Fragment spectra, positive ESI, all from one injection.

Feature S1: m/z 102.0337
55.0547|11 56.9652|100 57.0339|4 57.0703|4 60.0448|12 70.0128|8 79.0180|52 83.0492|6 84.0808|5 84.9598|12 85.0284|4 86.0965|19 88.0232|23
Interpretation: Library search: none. No formula scored well. tR 0.6 min.

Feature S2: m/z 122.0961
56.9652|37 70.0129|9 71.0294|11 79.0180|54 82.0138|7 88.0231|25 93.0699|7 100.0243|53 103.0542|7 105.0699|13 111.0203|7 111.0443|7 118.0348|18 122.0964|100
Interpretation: Ion formula C8H12N+; adduct and structure open. A better scan would help confirm this. Some main peaks are unassigned, so the spectrum may be mixed. tR 0.6 min.

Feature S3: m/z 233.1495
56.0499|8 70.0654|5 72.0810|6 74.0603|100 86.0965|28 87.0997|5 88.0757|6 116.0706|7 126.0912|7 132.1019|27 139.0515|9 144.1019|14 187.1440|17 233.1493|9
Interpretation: C10H21N2O4+; most likely C10H20N2O4 as [M+H]+. No structure assigned. Estimated probability 0.94. tR 0.7 min.
Peaks:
  56.0499 C3H6N+
  70.0654 C4H8N+
  72.0810 C4H10N+
  74.0603 C3H8NO+
  86.0965 C5H12N+
  88.0757 C4H10NO+
  116.0706 C5H10NO2+
  126.0912 C7H12NO+
  132.1019 C6H14NO2+
  144.1019 C7H14NO2+ (C3H7NO2 lost)
  187.1440 C9H19N2O2+ (CH2O2 lost)
  233.1493 C10H21N2O4+ (precursor)
Structure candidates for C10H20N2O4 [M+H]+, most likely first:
  Threonylleucine, CC(C)CC(NC(=O)C(N)C(C)O)C(=O)O: 30%
  Thr-Ile, CCC(C)C(NC(=O)C(N)C(C)O)C(=O)O: 10%
  none of these: 60%

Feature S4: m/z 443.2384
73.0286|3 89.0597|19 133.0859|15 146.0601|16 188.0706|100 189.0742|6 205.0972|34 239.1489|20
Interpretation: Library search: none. Formula candidates: C21H35N2O8+ 0.54. If C21H35N2O8+: fragment formulas: 239.1489 C10H23O6+, 205.0972 C11H13N2O2+, 188.0706 C11H10NO2+, 146.0601 C9H8NO+, 89.0597 C4H9O2+. tR 0.7 min.

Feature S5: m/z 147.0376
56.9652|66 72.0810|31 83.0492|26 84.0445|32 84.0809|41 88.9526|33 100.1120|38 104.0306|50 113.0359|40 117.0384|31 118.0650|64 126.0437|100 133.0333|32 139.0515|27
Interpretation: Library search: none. No formula scored well. tR 0.7 min.

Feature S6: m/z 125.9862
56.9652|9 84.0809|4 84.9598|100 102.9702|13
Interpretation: Reads as calcium adduct ion (CaC3H4NO2+). Estimated probability 0.65. tR 0.8 min.

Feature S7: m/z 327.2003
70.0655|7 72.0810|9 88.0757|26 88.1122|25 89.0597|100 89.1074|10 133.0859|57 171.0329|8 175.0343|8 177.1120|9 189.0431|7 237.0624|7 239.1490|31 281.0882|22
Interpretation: Likely heptaethylene glycol, OCCOCCOCCOCCOCCOCCOCCO (C14H30O8, [M+H]+). Class: Organooxygen compounds. Estimated probability 0.89. tR 0.8 min.
Peaks:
  89.0597 C4H9O2+
  177.1120 C8H17O4+
  239.1490 C10H23O6+ (C4H8O2 lost)
Structure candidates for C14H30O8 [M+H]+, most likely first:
  heptaethylene glycol, OCCOCCOCCOCCOCCOCCOCCO: 89%
  none of these: 11%

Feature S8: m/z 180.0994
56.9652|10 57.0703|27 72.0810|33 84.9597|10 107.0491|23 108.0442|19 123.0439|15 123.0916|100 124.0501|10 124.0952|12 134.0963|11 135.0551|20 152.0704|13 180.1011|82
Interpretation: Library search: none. No formula scored well. By mass alone: 124.0501 C5H6N3O+, 123.0916 C7H11N2+, 72.0810 C4H10N+, 57.0703 C4H9+. tR 0.8 min.

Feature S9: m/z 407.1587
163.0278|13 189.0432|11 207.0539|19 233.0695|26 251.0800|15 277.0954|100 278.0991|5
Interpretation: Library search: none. Formula candidates: C15H27N4O7S+ 0.09. tR 0.8 min.

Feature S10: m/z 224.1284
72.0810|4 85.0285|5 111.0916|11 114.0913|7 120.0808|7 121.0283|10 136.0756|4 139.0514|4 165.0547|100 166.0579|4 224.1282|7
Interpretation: C12H18NO3+; most likely C12H18NO3 as [M]+. No structure assigned. Estimated probability 0.75. tR 0.8 min.
Peaks:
  85.0285 C4H5O2+
  114.0913 C6H12NO+
  120.0808 C8H10N+
  121.0283 C7H5O2+
  165.0547 C9H9O3+ (C3H9N lost)
  224.1282 C12H18NO3+ (precursor)
Structure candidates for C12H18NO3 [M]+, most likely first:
  4-Hydroxybenzoylcholine, C[N+](C)(C)CCOC(=O)c1ccc(O)cc1: 30%
  none of these: 70%

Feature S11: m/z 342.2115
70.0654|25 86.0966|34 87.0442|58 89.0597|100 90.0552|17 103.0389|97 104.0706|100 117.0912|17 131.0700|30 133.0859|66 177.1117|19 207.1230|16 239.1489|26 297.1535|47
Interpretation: Best ion formula, uncertain: C14H32NO8+. A better scan would help confirm this. Estimated probability 0.72. tR 0.8 min.
Peaks:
  87.0442 C4H7O2+
  89.0597 C4H9O2+
  103.0389 C4H7O3+
  117.0912 C6H13O2+
  131.0700 C6H11O3+
  177.1117 C8H17O4+
  207.1230 C9H19O5+
  239.1489 C10H23O6+
  297.1535 C12H25O8+ (C2H7N lost)

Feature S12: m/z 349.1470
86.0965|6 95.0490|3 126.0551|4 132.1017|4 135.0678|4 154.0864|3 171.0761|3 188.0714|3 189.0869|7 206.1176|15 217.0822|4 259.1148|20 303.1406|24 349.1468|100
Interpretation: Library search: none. No formula scored well. By mass alone: 171.0761 C7H11N2O3+, 154.0864 C8H12NO2+, 126.0551 C6H8NO2+, 86.0965 C5H12N+. Possible markers: 86.0965 (leucine or isoleucine immonium). tR 0.8 min.

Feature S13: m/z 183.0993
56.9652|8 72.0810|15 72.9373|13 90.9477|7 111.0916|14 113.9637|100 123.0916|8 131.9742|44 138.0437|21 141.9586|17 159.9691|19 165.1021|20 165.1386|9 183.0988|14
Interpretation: Reads as inorganic or metal-containing ion. Estimated probability 0.80. tR 0.8 min.

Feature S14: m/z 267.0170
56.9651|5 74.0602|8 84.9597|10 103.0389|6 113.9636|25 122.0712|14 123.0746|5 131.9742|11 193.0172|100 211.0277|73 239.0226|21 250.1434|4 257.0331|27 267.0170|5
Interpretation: Reads as metal adduct ion. Estimated probability 0.89. tR 0.8 min.

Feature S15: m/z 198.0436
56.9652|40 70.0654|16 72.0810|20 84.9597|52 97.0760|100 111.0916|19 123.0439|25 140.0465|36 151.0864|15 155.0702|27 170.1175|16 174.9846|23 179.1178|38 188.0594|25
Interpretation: Reads as calcium adduct ion (CaC7H12NO3+). Estimated probability 0.58. tR 0.8 min.

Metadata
Species: Homo sapiens
Acquired on: Q Exactive
Study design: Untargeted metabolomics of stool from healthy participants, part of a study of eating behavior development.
Sample metadata: material: stool; clinical group: healthy; extract: ethanol-water (9:1); method: C18 RP-UHPLC, Q Exactive, positive mode
Title: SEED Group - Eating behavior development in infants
